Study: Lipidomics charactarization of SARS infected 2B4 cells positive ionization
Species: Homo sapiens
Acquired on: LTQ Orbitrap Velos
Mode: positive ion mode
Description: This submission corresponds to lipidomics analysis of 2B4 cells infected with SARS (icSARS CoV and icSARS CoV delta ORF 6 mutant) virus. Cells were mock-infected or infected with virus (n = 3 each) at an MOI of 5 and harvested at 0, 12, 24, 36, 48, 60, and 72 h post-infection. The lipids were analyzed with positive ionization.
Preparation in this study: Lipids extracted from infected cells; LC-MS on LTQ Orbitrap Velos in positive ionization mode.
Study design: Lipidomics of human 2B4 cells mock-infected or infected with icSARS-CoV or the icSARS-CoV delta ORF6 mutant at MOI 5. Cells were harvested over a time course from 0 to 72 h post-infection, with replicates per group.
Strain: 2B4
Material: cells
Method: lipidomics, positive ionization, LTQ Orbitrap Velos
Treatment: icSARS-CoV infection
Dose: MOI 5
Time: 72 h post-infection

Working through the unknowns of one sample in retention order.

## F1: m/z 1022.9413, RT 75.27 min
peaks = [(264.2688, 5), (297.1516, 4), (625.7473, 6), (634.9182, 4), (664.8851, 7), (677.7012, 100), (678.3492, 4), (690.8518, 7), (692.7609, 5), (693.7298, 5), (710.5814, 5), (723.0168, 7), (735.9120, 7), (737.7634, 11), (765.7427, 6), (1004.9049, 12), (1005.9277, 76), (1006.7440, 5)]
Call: Best ion formula, uncertain: C67H124NO5+. (p = 0.66).
Fragment ions: 1004.9049 C67H120O5+•; 765.7427 C53H97O2+; 692.7609 C47H98NO+
Structure candidates for C67H123NO5 [M+H]+, most likely first: 0.04 CCCCCCC=CCC=CCCCCCCCCCC(=O)OCCCCCCCCCCCC=CCC=CCCCCCCCCCCCC(=O)NC(CO)C(O)C=CCCCCCCCCCCCCC; 0.03 CCCCC=CCC=CCCCCCCCC(=O)OCCCCCCCCCCCC=CCC=CCCCCCCCCCCCCCCCC(=O)NC(CO)C(O)C=CCCCCCCCCCCCCC; 0.03 CCCCCCC=CCC=CCCCCCCCC(=O)OCCCCCCCCCCCC=CCC=CCCCCCCCCCCCCCC(=O)NC(CO)C(O)C=CCCCCCCCCCCCCC; 0.03 CCCCCCC=CCC=CCCCCCCCCCC(=O)OCCCCCCCCCCCC=CCC=CCCCCCCCCCC(=O)NC(CO)C(O)C=CCCCCCCCCCCCCCCC; 0.87 something else

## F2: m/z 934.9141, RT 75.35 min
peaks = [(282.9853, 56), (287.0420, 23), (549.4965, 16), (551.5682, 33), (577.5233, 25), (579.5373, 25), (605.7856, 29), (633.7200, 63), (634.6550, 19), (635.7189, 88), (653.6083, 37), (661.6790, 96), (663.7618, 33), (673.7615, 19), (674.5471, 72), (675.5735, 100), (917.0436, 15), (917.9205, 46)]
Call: Best ion formula, uncertain: C60H120NO5+. A better scan would help confirm this.

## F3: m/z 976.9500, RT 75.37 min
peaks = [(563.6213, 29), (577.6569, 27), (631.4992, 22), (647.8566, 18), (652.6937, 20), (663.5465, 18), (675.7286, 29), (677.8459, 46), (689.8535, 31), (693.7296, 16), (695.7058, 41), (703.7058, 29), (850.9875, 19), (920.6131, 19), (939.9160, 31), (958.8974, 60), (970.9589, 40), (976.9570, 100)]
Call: Best ion formula, uncertain: C63H124NO5+. The selected precursor is its M+2 isotope peak.

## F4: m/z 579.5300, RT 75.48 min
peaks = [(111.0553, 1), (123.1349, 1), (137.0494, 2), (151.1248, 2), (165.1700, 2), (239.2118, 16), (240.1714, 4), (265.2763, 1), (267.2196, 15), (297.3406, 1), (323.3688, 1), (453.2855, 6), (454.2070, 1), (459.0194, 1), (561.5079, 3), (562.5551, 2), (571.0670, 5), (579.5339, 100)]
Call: Ion formula C37H71O4+; adduct and structure open. A better scan would help confirm this.

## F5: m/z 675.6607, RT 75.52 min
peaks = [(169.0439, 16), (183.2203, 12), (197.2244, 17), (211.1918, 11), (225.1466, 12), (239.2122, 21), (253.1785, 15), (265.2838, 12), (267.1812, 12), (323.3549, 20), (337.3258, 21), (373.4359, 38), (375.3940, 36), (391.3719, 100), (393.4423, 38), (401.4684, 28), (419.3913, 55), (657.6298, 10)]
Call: Best ion formula, uncertain: C45H87O3+. A better scan would help confirm this. Some main peaks are unassigned, so the spectrum may be mixed.

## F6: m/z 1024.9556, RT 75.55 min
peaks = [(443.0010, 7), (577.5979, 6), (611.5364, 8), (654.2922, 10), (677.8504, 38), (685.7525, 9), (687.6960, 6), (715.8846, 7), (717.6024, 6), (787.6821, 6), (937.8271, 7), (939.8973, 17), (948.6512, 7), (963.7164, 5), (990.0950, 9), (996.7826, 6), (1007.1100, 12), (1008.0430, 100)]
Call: Best ion formula, uncertain: C67H126NO5+. A better scan would help confirm this. Some main peaks are unassigned, so the spectrum may be mixed.

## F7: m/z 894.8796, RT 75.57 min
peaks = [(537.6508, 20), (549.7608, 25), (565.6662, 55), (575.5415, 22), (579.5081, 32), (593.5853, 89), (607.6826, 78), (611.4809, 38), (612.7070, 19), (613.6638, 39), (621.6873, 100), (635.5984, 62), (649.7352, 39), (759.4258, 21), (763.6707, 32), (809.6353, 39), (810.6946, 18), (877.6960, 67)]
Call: Best ion formula, uncertain: C57H116NO5+.

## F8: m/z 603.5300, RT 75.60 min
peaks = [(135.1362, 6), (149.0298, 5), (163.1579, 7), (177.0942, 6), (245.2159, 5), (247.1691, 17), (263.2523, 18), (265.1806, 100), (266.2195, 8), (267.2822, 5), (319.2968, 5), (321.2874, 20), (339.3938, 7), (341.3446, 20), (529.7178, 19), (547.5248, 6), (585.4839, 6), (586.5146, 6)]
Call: Best ion formula, uncertain: C39H71O4+. A better scan would help confirm this.

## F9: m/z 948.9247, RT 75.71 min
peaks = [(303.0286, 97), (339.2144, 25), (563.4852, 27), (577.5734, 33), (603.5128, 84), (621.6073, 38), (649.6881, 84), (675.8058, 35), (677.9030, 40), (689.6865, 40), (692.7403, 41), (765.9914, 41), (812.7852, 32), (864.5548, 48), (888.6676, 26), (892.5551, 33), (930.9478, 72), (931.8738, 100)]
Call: Best ion formula, uncertain: C61H122NO5+. A better scan would help confirm this.

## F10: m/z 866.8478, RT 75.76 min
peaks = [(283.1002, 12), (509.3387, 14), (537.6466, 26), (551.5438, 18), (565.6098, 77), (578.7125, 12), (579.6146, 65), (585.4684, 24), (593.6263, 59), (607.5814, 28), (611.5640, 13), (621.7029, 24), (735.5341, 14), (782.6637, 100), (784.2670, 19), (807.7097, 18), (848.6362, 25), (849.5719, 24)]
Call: Best ion formula, uncertain: C55H112NO5+. A better scan would help confirm this.

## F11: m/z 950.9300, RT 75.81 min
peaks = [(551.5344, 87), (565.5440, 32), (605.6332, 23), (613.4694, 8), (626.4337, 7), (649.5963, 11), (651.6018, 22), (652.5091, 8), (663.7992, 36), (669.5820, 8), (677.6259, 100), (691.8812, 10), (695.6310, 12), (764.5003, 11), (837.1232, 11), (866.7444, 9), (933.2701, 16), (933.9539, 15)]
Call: Best ion formula, uncertain: C61H122NO5+. The selected precursor is its M+2 isotope peak. (p = 0.61)

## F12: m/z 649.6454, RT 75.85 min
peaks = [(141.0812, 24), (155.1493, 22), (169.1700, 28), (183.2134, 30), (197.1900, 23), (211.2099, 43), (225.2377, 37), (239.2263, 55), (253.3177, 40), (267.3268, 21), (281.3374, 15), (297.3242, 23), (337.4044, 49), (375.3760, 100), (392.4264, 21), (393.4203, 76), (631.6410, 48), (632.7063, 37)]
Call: Best ion formula, uncertain: C43H85O3+. A better scan would help confirm this. Some main peaks are unassigned, so the spectrum may be mixed.

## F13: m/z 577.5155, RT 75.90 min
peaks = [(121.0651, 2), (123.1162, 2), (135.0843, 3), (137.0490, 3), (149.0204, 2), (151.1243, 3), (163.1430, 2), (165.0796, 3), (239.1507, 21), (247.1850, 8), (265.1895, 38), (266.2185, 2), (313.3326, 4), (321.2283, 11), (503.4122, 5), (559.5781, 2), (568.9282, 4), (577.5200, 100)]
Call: Small ions: 163.1430 C7H19N2O2+, 123.1162 C9H15+.

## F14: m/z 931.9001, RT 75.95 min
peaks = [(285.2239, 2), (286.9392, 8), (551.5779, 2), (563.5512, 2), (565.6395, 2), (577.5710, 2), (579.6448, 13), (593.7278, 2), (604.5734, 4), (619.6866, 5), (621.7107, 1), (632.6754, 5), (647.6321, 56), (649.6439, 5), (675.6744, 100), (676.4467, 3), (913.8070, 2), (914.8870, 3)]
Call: Best ion formula, uncertain: C61H119O5+. Some main peaks are unassigned, so the spectrum may be mixed.

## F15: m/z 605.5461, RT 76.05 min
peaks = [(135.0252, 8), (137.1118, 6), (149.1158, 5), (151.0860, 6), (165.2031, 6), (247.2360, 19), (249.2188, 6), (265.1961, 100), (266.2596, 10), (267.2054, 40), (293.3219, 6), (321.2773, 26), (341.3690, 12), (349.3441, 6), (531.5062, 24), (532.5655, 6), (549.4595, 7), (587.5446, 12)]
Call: Ion formula C39H73O4+; adduct and structure open. A better scan would help confirm this.

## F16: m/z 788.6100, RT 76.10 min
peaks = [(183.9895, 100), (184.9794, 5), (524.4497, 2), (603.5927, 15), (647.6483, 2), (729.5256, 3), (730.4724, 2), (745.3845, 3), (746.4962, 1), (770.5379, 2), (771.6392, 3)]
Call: Best ion formula, uncertain: C44H87NO8P+. A better scan would help confirm this.

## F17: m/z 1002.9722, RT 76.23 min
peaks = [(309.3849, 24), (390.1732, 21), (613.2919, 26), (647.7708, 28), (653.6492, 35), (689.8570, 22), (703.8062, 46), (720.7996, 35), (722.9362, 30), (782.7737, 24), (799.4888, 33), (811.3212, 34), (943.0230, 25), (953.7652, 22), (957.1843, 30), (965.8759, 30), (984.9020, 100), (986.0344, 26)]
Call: Best ion formula, uncertain: C65H128NO5+. A better scan would help confirm this. Some main peaks are unassigned, so the spectrum may be mixed.

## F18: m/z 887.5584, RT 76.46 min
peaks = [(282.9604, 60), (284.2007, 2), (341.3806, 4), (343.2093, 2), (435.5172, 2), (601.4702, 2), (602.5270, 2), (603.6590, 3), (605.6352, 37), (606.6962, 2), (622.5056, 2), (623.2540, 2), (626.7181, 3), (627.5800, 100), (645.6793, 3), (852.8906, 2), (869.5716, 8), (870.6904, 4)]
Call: C45H85NaO13P+; most likely C45H85O13P as [M+Na]+. No structure assigned. Class: Glycerophospholipids. A better scan would help confirm this. (p = 0.93)

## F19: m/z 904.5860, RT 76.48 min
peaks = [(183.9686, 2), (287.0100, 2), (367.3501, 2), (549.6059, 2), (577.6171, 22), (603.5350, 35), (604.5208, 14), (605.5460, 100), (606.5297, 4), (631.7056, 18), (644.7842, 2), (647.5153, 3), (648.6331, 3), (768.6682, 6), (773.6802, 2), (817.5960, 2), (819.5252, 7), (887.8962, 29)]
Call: Best ion formula, uncertain: C47H87NO13P+. A better scan would help confirm this. (p = 0.75).
Fragment ions: 605.5460 C39H73O4+

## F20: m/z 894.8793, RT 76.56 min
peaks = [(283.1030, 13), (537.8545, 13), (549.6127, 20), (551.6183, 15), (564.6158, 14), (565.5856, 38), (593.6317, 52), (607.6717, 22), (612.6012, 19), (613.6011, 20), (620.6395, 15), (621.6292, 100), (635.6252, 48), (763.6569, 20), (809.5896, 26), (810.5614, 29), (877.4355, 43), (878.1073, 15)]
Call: Best ion formula, uncertain: C57H116NO5+.

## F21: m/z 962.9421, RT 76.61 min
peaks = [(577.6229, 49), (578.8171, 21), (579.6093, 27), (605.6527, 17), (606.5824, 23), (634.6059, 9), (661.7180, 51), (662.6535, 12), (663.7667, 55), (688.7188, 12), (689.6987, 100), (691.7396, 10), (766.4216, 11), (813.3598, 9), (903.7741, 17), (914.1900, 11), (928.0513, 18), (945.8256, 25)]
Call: Best ion formula, uncertain: C62H124NO5+.

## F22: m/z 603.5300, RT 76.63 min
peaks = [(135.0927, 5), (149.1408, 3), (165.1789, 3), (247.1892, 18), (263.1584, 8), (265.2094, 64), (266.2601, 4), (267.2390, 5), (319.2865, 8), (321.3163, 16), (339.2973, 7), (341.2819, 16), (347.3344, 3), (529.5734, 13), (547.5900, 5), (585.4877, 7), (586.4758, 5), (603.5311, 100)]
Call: Best ion formula, uncertain: C39H71O4+. A better scan would help confirm this.

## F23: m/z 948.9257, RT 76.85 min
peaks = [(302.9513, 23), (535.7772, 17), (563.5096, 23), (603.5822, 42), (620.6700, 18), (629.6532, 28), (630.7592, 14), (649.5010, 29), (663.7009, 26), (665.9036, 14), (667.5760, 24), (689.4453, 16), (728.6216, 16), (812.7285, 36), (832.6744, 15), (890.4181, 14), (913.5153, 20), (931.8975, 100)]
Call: Best ion formula, uncertain: C61H122NO5+.

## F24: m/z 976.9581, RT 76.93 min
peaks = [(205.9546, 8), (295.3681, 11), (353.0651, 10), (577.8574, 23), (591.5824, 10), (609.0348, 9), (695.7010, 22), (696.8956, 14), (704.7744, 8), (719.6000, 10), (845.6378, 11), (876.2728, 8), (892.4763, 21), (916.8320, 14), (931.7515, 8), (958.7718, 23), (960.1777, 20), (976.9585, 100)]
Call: Best ion formula, uncertain: C63H126NO5+. A better scan would help confirm this.

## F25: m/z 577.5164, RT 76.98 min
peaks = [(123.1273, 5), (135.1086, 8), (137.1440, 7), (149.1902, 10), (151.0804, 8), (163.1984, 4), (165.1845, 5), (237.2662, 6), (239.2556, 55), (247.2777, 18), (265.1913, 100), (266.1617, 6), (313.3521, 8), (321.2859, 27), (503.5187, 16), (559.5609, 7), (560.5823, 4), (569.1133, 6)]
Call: Ion formula C37H69O4+; adduct and structure open. A better scan would help confirm this.
